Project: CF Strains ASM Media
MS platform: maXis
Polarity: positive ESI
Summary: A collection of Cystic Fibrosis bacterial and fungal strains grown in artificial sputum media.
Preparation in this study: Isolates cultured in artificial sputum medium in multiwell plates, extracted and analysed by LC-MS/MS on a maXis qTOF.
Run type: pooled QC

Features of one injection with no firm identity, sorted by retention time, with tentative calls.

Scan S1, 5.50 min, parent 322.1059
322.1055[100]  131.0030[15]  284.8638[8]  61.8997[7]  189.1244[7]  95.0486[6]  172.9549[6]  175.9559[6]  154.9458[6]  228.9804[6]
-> The ion is C17H17NNaO4+. This ion alone may not settle the call.

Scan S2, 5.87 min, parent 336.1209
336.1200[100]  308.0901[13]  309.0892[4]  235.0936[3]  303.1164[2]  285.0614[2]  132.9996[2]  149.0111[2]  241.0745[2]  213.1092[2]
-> Ion formula probably C18H19NNaO4+.

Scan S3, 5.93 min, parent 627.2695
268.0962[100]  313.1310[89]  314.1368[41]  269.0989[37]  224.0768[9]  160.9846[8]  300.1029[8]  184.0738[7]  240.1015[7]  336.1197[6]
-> [2M+H]+ of C18H19NO4, probably Coumarin 314, CCOC(=O)c1cc2cc3c4c(c2oc1=O)CCCN4CCC3. This ion alone may not settle the call. Confidence 0.73.
Peaks:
224.0768 C7H14NO7+
240.1015 C15H14NO2+ from *c1cc2cc3c4c(c2oc1=O)CCCN4CCC3
268.0962 C16H14NO3+ from *C(=O)c1cc2cc3c4c(c2oc1=O)CCCN4CCC3
300.1029 C20H14NO2+

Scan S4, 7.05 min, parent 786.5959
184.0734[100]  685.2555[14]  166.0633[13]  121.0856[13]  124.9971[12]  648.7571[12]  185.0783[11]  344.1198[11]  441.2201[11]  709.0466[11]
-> Ion formula probably C44H85NO8P+. Confidence 0.90.
Peaks:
121.0856 C5H13O3+
166.0633 C5H13NO3P+
184.0734 C5H15NO4P+

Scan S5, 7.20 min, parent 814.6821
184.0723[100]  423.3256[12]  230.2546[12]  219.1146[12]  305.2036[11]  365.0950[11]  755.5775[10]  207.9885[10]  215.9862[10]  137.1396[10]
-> Ion formula probably C47H94N2O6P+. What was isolated is the M+1 isotope of that ion. Confidence 0.55.

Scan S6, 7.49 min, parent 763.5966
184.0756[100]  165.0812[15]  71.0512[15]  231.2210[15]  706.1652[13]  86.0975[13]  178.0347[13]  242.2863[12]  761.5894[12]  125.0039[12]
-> Probably PC 33:1, C41H80NO8P, as [M+NH4]+. Confidence 0.87.
Peaks:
86.0975 C5H12N+
184.0756 C12H10NO+
242.2863 C16H36N+

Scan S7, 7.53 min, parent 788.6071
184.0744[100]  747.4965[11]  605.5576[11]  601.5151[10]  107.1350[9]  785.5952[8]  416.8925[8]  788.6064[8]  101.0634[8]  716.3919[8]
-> Ion formula probably C44H85NO8P+. What was isolated is the M+2 isotope of that ion. Confidence 0.61.

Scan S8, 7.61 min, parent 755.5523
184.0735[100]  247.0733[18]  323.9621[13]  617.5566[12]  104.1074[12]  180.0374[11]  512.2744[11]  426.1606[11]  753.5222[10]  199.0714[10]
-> Fragments with one fitting formula: 104.1074 C5H14NO+.

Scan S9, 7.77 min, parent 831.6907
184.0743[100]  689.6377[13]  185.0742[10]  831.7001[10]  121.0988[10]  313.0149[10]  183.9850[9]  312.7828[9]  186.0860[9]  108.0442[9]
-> Ion formula probably C47H96N2O7P+.
Peaks:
108.0442 C6H6NO+
831.7001 C47H96N2O7P+ precursor

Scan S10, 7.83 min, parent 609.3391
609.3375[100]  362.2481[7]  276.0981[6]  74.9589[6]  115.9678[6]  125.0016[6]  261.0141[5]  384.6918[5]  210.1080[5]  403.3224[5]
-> Ion formula probably C34H50NaO8+. This ion alone may not settle the call.

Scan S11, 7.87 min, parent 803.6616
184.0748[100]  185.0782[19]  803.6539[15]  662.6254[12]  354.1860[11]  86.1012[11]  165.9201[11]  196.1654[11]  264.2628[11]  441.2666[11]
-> Ion formula probably C45H92N2O7P+.
Peaks:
662.6254 C39H85NO4P+

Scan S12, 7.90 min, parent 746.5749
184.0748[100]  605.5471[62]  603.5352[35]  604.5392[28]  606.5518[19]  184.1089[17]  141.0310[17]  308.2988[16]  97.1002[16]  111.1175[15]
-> C41H81NO8P+; most likely C41H80NO8P as [M+H]+. No structure assigned. Confidence 0.74.
Peaks:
97.1002 C7H13+
111.1175 C8H15+
141.0310 C3H10O4P+
184.1089 C6H19NO3P+
603.5352 C39H71O4+
604.5392 C35H75NO4P+
605.5471 C39H73O4+

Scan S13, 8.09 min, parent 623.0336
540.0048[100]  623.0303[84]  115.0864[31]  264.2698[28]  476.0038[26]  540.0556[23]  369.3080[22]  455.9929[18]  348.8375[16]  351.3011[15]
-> Fragments with one fitting formula: 115.0864 C5H11N2O+.

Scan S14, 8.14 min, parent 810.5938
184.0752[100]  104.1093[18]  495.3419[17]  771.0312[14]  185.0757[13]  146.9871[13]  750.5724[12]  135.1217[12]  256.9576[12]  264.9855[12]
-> Tentatively the lipid PC 38:4 (C46H84NO8P, [M+H]+). This scan alone may not settle the call. Confidence 0.66.
Peaks:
184.0752 C12H10NO+
495.3419 C25H52O7P+

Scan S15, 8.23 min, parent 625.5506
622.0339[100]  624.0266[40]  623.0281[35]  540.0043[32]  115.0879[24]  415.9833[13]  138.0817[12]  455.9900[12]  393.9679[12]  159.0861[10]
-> Fragments with one fitting formula: 115.0879 C5H11N2O+.

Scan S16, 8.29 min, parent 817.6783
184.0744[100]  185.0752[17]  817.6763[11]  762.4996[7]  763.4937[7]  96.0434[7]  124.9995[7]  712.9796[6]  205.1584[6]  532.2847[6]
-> Probably PC O-38:2, C46H90NO7P, as [M+NH4]+. Confidence 0.74.
Peaks:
96.0434 C5H6NO+
205.1584 C14H21O+
817.6763 C46H94N2O7P+ precursor

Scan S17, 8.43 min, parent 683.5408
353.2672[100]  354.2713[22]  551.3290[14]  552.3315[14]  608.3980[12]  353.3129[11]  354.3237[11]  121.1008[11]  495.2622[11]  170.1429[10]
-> Ion formula probably C38H76NaO8+. This scan alone may not settle the call. Confidence 0.81.
Peaks:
121.1008 C9H13+

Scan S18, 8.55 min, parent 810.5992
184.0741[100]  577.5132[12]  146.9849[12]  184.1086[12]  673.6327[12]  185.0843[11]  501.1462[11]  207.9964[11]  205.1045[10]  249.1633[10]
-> Probably PC 38:4, C46H84NO8P, as [M+H]+. Confidence 0.74.
Peaks:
146.9849 C4H4O4P+
184.0741 C5H15NO4P+
184.1086 C6H19NO3P+

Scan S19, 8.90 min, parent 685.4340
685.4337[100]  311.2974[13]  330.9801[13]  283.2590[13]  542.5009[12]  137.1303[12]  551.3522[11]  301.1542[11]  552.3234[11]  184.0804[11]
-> Ion formula probably C42H63NaO4P+. This ion alone may not settle the call.

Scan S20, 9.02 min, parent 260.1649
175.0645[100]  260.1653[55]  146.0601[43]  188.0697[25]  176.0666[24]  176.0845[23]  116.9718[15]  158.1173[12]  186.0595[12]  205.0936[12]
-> C16H22NO2+; most likely C16H21NO2 as [M+H]+. No structure assigned.

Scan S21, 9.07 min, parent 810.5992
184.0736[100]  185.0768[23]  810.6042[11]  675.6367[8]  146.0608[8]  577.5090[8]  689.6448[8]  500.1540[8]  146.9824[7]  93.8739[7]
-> C46H85NO8P+; most likely C46H84NO8P as [M+H]+. No structure assigned. Class: Glycerophospholipids. Confidence 0.82.
Peaks:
146.0608 C9H8NO+
184.0736 C5H15NO4P+
689.6448 C45H85O4+
810.6042 C46H85NO8P+ precursor

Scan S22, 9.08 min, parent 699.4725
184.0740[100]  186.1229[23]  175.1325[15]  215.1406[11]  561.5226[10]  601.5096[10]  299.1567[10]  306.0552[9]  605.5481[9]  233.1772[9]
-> Ion formula probably C37H68N2O8P+.
Peaks:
175.1325 C9H19O3+
184.0740 C5H15NO4P+
215.1406 C10H19N2O3+

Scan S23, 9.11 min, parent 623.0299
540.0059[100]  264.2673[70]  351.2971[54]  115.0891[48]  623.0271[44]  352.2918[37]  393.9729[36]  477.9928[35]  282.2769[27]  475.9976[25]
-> Unknown.

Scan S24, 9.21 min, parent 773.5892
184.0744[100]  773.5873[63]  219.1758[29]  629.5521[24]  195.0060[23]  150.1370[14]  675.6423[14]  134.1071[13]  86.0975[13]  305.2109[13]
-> Fragments with one fitting formula: 86.0975 C5H12N+.

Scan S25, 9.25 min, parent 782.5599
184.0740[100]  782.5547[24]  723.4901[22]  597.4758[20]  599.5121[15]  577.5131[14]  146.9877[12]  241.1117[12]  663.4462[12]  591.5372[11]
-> Mass differences fit C3H9N to 723.4901.

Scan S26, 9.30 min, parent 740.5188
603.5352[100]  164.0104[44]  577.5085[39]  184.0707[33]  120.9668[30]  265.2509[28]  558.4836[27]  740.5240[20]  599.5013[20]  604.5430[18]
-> Ion formula probably C41H75NO8P+. This scan alone may not settle the call. Confidence 0.73.
Peaks:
164.0104 C4H7NO4P+
265.2509 C18H33O+
599.5013 C39H67O4+
603.5352 C39H71O4+
740.5240 C41H75NO8P+ precursor

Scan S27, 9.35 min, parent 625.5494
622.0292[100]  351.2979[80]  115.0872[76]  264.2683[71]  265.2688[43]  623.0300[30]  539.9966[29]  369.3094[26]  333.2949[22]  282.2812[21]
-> Fragments with one fitting formula: 115.0872 C5H11N2O+.

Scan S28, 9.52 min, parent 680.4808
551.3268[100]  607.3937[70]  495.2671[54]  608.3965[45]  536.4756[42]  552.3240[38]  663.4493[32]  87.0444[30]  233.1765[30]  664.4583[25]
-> Ion formula probably C42H67NO4P+. Confidence 0.57.
Peaks:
495.2671 C30H40O4P+
551.3268 C34H48O4P+
552.3240 C33H47NO4P+
607.3937 C38H56O4P+
663.4493 C42H64O4P+

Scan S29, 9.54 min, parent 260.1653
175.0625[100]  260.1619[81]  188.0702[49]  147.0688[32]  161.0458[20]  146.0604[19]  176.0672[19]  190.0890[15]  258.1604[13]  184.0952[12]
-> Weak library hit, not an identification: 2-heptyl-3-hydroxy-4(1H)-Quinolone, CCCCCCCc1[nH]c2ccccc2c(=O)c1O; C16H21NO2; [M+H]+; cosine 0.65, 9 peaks. Formula candidates: C16H22NO2+ (score 0.80, explains 50%). The first would be C16H21NO2 as [M+H]+. If C16H22NO2+: fragments: 188.0702 C11H10NO2+, 146.0604 C9H8NO+.

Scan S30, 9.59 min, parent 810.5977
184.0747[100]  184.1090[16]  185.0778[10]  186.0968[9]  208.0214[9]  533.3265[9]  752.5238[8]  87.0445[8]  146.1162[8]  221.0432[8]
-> C46H85NO8P+; most likely C46H84NO8P as [M+H]+. No structure assigned. Class: Glycerophospholipids. Confidence 0.85.
Peaks:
87.0445 C4H7O2+
184.1090 C6H19NO3P+
208.0214 C2H11NO8P+
533.3265 C27H50O8P+
752.5238 C42H75NO8P+

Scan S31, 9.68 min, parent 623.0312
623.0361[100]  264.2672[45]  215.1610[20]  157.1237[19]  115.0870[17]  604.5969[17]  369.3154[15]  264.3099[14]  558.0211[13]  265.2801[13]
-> Fragments with one fitting formula: 157.1237 C9H17O2+, 115.0870 C5H11N2O+.

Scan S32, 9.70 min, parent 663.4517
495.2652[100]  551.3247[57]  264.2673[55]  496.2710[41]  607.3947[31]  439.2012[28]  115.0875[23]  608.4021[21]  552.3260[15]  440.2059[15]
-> [M+H]+ of C42H63O4P; a weak lead is Tris(2,4-di-tert-butylphenyl)phosphate, CC(C)(C)c1ccc(OP(=O)(Oc2ccc(C(C)(C)C)cc2C(C)(C)C)Oc2ccc(C(C)(C)C)cc2C(C)(C)C)c(C(C)(C)C)c1 or something close to it.

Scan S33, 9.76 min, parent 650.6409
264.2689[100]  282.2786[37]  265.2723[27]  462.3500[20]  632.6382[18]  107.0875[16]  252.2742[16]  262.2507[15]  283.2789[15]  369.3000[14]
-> Tentatively the lipid Cer 42:1;O2 (C42H83NO3, [M+H]+). Confidence 0.64.
Peaks:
264.2689 C18H34N+
282.2786 C18H36NO+
632.6382 C42H82NO2+

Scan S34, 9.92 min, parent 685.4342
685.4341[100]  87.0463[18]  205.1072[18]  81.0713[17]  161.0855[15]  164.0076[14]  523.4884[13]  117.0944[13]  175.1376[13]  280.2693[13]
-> Ion formula probably C42H63NaO4P+. This ion alone may not settle the call.
